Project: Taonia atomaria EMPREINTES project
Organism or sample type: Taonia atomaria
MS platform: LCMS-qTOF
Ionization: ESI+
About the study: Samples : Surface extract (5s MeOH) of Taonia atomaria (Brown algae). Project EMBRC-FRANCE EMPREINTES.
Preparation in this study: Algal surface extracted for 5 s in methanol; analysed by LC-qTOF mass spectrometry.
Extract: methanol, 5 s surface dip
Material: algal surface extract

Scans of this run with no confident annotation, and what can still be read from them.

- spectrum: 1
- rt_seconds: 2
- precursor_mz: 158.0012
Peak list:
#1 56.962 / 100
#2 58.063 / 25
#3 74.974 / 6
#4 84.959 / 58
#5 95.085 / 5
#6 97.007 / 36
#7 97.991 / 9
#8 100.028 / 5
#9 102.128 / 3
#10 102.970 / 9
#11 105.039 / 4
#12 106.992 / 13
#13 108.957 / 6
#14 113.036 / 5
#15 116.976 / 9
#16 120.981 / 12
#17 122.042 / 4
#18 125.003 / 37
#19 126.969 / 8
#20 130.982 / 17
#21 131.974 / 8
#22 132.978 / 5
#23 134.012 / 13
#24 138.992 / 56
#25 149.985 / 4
Probably not a sample metabolite as such: calcium adduct ion, CaC6H7ONa+.

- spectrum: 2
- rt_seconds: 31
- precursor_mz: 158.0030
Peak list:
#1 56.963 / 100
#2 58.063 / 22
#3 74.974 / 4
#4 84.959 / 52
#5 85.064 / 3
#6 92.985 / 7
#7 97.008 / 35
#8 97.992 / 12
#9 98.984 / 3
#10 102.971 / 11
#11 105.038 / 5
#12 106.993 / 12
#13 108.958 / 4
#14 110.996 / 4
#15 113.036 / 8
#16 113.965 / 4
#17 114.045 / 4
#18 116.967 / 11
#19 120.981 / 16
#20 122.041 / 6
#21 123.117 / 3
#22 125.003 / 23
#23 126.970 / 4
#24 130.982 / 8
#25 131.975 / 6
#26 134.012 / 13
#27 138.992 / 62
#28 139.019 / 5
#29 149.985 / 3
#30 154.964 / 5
Probably not a sample metabolite as such: calcium adduct ion, CaC8H6O+.

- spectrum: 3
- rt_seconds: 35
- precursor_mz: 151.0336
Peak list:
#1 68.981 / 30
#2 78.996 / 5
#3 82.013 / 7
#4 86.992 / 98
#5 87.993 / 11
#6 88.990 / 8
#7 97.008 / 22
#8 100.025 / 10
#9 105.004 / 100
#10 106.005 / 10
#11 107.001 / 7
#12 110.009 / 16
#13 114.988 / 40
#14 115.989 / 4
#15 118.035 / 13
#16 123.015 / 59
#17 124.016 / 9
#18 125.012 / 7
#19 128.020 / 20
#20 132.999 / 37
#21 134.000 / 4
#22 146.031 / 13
Probably not a sample metabolite as such: magnesium adduct ion, MgC5H7N2O2+. A better scan would help confirm this.

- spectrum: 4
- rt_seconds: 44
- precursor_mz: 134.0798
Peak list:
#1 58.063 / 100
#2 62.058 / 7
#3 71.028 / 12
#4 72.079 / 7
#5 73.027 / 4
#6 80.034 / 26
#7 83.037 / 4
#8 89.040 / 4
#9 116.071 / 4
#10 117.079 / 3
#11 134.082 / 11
Composition C5H12NO3+; not identified further. Much of the strong signal is not assigned to this ion.

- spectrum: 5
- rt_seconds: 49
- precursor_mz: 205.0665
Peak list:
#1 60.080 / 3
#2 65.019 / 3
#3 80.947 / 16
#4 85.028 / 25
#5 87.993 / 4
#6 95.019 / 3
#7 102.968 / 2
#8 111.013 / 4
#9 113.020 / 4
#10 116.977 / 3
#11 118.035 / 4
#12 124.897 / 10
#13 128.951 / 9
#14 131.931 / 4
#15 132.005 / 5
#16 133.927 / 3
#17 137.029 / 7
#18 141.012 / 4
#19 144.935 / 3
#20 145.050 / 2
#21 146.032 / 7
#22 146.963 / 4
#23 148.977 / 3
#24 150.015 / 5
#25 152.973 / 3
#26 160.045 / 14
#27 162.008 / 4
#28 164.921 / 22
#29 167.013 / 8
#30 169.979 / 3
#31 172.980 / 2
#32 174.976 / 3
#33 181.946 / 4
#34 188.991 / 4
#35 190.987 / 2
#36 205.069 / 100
Composition C6H14NaO6+; not identified further. A better scan would help confirm this.

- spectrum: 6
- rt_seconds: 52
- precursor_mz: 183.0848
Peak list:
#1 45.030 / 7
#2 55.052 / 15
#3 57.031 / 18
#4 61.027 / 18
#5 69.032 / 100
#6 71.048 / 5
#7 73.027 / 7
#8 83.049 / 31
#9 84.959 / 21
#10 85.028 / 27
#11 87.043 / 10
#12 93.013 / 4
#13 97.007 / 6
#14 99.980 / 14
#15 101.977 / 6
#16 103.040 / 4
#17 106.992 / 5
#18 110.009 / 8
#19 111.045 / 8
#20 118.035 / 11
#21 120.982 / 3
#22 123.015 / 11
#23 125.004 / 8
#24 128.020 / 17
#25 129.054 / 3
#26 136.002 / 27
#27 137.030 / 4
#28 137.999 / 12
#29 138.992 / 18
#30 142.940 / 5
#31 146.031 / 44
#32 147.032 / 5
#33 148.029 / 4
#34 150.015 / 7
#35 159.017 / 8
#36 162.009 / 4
Composition C6H15O6+; not identified further. Much of the strong signal is not assigned to this ion.

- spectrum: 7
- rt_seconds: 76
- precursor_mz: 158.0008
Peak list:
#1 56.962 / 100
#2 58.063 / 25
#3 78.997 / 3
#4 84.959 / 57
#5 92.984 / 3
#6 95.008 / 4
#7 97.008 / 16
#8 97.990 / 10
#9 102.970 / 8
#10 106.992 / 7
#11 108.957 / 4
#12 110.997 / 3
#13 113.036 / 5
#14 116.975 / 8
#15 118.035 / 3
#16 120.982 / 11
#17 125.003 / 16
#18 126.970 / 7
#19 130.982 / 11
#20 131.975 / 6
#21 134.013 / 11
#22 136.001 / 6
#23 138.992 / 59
Probably not a sample metabolite as such: calcium adduct ion, CaC4H5N3Na+.

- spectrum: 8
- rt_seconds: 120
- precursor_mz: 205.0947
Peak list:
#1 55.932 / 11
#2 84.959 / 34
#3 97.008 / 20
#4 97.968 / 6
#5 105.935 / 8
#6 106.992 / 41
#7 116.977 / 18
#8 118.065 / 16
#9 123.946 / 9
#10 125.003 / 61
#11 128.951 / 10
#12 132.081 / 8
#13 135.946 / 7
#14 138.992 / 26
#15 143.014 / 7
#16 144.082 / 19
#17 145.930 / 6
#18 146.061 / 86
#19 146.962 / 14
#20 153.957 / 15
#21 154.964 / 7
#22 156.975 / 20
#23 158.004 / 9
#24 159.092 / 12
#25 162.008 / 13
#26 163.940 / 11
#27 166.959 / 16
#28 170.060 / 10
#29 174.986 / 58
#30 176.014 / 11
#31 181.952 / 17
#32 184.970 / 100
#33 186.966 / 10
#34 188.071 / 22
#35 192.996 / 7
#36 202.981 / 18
Composition C11H13N2O2+; not identified further. Much of the strong signal is not assigned to this ion.

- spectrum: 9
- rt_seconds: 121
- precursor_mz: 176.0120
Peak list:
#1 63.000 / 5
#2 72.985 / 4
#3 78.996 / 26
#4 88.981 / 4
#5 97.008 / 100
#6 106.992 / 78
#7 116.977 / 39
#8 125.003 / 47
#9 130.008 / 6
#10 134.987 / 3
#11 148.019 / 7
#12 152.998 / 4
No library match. Tentative formulas, best first: C4H6N3O3S+ (score 0.81, explains 85%). Top candidate: [M+H]+ of C4H5N3O3S. Assuming C4H6N3O3S+: assigned ions: 130.008 C3H4N3OS+, 116.977 C2HN2O2S+.

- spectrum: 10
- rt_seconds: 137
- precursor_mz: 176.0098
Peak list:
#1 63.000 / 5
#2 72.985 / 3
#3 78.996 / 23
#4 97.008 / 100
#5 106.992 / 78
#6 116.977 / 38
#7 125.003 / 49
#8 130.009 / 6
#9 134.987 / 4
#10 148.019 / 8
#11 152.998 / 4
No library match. Tentative formulas, best first: C5H7NO4P+ (score 0.09, explains 52%).

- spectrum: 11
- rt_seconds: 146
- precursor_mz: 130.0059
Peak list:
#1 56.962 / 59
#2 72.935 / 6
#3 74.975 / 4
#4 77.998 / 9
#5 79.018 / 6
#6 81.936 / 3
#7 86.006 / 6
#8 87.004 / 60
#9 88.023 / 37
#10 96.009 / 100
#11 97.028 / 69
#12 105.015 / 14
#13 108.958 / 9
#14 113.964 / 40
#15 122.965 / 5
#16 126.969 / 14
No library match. No formula scored well. Small ions: 79.018 C5H3O+.

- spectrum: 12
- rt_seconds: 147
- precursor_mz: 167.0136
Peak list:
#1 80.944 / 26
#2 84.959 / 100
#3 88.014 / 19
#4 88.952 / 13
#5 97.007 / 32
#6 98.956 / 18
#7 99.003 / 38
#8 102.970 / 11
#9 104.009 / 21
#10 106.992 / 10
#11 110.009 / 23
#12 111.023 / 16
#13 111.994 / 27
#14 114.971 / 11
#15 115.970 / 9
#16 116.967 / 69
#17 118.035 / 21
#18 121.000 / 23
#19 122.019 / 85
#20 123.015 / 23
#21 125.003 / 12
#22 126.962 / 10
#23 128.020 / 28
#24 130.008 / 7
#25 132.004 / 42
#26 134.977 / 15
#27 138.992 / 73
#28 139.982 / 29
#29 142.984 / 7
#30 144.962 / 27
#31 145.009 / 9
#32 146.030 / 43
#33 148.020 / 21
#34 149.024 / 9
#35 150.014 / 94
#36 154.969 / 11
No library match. No formula scored well. Mass differences fit C2H2O to 125.003, C2H4O2 to 106.992.

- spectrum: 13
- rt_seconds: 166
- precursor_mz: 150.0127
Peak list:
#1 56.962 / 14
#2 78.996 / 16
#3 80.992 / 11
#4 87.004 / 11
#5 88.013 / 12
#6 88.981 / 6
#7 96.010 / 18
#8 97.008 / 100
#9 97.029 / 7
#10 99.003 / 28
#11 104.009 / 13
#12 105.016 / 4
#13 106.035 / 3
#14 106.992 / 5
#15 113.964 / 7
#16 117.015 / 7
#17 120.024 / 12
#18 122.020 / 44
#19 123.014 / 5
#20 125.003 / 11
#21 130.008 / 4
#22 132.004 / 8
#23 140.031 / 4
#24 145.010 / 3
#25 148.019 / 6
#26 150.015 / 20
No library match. No formula scored well. Mass differences fit CO to 122.020, CH2O2 to 104.009.

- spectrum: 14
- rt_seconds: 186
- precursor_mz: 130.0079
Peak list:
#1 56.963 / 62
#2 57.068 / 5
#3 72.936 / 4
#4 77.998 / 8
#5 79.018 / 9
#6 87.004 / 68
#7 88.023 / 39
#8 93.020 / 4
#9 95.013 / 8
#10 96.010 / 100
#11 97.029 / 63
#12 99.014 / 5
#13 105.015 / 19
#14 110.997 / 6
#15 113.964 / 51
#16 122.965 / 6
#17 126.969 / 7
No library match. No formula scored well. Mass differences fit HNCO to 87.004.

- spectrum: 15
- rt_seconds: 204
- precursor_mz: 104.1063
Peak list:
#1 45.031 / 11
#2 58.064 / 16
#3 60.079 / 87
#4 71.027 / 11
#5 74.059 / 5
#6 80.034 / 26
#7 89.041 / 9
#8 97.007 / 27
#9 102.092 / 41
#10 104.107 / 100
Composition C5H14NO+; not identified further. Much of the strong signal is not assigned to this ion.
